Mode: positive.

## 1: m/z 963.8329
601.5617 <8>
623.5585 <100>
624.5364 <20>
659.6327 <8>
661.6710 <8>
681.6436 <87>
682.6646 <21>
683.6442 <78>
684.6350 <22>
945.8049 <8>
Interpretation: Best ion formula, uncertain: C61H112NaO6+. Retention 1759 s.
Assigned peaks: 682.6646: C47H86O2+•

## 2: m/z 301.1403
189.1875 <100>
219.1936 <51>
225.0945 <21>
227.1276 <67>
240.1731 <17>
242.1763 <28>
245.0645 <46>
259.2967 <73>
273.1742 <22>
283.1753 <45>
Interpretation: Best ion formula, uncertain: C16H22NaO4+. This scan alone may not settle the call. Retention 1759 s.

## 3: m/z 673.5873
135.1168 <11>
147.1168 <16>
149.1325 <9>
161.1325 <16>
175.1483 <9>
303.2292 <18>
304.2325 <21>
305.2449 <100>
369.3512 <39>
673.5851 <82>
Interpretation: A weak lead: CE 18:1, C45H78O2, [M+Na]+. Confidence 0.51. Retention 1761 s.
Assigned peaks: 135.1168: C10H15+; 147.1168: C11H15+; 149.1325: C11H17+; 161.1325: C12H17+; 175.1483: C13H19+; 303.2292: C18H32NaO2+; 305.2449: C18H34NaO2+; 369.3512: C27H45+; 673.5851: C45H78NaO2+ precursor

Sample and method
Source: Homo sapiens
MS platform: LTQ Velos ETD
Run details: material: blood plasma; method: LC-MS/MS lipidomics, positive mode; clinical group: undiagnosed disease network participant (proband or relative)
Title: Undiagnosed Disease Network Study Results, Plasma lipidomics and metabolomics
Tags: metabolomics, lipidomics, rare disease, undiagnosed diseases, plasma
